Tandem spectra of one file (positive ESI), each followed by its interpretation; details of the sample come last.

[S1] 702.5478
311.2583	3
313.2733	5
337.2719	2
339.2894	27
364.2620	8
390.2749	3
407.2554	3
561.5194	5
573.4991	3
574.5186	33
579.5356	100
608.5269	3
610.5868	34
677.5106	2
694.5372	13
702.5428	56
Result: C39H77NO7P+; most likely C39H76NO7P as [M+H]+. No structure assigned. Likely class: Glycerophospholipids. A better scan would help confirm this. Confidence 0.80. Retention time: 7.1 min.
Peaks:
313.2733 C19H37O3+
339.2894 C21H39O3+
574.5186 C37H68NO3+
579.5356 C37H71O4+
702.5428 C39H77NO7P+ precursor

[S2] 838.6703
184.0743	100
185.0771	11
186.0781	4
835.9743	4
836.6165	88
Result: Tentative composition C49H93NO7P+. Confidence 0.61. Retention time: 7.1 min.
Peaks:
184.0743 C5H15NO4P+

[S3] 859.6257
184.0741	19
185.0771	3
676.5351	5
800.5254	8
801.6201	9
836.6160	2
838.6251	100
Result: Tentative composition C48H89N2NaO7P+. Another ion of the same compound would help confirm this. Much of the strong signal is not assigned to this ion. Retention time: 7.2 min.

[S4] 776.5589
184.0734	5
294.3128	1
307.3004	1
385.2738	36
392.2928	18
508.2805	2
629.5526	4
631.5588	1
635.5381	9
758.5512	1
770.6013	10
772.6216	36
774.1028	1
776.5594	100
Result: The ion is C45H79NO7P+. Likely class: Glycerophospholipids. Confidence 1.00. Retention time: 7.2 min.
Peaks:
184.0734 C5H15NO4P+
392.2928 C20H43NO4P+
508.2805 C27H43NO6P+
629.5526 C41H73O4+
776.5594 C45H79NO7P+ precursor

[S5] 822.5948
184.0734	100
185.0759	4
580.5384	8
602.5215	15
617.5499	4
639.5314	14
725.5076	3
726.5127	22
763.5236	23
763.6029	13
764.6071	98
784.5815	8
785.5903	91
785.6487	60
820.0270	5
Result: Tentative composition C47H85NO8P+. A better scan would help confirm this. Retention time: 7.2 min.

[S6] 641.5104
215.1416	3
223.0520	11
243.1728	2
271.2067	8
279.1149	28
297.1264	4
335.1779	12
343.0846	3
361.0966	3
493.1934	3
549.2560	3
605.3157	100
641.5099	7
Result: Tentative composition C41H69O5+. Another ion of the same compound would help confirm this. Much of the strong signal is not assigned to this ion. Retention time: 7.2 min.

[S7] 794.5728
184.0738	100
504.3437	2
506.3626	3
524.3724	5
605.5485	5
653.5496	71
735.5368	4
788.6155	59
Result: The ion is C45H81NO8P+. Retention time: 7.2 min.

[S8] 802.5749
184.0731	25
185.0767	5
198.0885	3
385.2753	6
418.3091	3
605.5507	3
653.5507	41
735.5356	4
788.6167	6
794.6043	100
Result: Tentative composition C47H81NO7P+. Retention time: 7.2 min.

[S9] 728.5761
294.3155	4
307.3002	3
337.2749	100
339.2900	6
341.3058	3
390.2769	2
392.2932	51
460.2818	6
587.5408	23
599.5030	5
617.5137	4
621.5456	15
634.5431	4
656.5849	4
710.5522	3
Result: Ranked ion formulas (unconfirmed): C40H78N3O8+ (score 0.15, explains 94%). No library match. Retention time: 7.3 min.

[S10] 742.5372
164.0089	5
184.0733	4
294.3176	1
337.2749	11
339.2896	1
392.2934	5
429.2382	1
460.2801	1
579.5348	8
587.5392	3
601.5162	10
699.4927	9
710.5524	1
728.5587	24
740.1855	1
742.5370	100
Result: Tentative composition C39H78NNaO8P+. Another ion of the same compound would help confirm this. Confidence 0.87. Retention time: 7.3 min.
Peaks:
164.0089 C2H8NNaO4P+
337.2749 C21H37O3+
587.5392 C37H72NaO3+
601.5162 C37H70NaO4+
699.4927 C37H73NaO8P+ (loss of C2H5N)
742.5370 C39H78NNaO8P+ precursor

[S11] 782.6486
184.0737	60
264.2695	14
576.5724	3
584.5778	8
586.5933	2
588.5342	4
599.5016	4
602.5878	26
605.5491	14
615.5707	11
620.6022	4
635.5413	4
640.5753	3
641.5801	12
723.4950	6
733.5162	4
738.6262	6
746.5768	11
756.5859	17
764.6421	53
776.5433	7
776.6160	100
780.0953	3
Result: Precursor loses H2O to 764.6421, C6H12O6 to 602.5878. No formula scored well. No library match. Retention time: 7.4 min.

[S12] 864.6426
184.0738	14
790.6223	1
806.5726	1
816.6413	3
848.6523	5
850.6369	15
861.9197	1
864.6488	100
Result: Tentative composition C50H91NO8P+. A better scan would help confirm this. Confidence 0.72. Retention time: 7.4 min.
Peaks:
184.0738 C5H15NO4P+
806.5726 C46H81NO8P+ (loss of C4H10)
850.6369 C49H89NO8P+ (loss of CH2)
864.6488 C50H91NO8P+ precursor

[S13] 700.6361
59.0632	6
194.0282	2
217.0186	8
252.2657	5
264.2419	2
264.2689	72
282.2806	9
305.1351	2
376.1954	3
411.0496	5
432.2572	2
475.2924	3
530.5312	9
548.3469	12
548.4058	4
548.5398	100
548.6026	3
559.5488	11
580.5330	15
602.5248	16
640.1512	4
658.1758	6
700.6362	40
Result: Ranked ion formulas (unconfirmed): C44H82N3O3+ (score 0.45, explains 64%). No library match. Retention time: 7.4 min.

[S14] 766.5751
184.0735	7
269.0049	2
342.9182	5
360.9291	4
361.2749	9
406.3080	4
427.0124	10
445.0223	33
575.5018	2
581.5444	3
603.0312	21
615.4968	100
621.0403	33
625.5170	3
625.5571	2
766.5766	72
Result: Tentative composition C44H81NO7P+. Retention time: 7.6 min.

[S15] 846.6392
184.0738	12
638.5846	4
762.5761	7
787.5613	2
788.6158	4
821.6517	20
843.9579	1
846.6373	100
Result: Tentative composition C50H89NO7P+. Retention time: 7.6 min.

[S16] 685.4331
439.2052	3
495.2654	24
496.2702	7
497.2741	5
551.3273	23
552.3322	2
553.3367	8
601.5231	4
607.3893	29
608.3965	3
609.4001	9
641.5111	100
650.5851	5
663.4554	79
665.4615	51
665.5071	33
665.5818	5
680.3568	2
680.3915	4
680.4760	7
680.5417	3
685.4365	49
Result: Tentative composition C42H63NaO4P+. Another ion of the same compound would help confirm this. Much of the strong signal is not assigned to this ion. Retention time: 7.6 min.

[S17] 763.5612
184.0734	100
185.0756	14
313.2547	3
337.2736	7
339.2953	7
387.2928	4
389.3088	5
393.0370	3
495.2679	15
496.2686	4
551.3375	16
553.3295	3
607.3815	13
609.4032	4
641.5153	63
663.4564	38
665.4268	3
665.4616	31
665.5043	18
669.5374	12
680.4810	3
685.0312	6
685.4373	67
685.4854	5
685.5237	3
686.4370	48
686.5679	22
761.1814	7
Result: A weak lead: PC 32:2;O, C40H76NO9P, [M+NH4]+. Confidence 0.58. Retention time: 7.6 min.
Peaks:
184.0734 C5H15NO4P+
337.2736 C21H37O3+
551.3375 C27H52O9P+
669.5374 C38H74N2O5P+ (loss of C2H6O4)
685.4854 C38H70O8P+ (loss of C2H10N2O)

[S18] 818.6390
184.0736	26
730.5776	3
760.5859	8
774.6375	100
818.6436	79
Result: Tentative composition C47H90NNaO6P+. Another ion of the same compound would help confirm this. Retention time: 7.7 min.

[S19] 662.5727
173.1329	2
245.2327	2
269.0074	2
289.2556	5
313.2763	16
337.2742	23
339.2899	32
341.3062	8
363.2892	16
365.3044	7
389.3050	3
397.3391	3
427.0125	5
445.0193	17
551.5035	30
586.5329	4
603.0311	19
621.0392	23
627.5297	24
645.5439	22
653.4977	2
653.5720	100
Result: Tentative composition C41H76NO5+. Retention time: 7.8 min.

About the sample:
Organism or sample type: Mus musculus
Method: QTOF positive mode
Treatment: Mediterranean diet (maternal)
Time: 10.1 months of age
Material: plasma
Data set: Metabolomics Workbench ST000779 - GNPS - Lipidomics pilot project for mice exposure to bisphenol A and high fat diets
Keywords: Metabolomics Workbench, ST000779, MS analysis
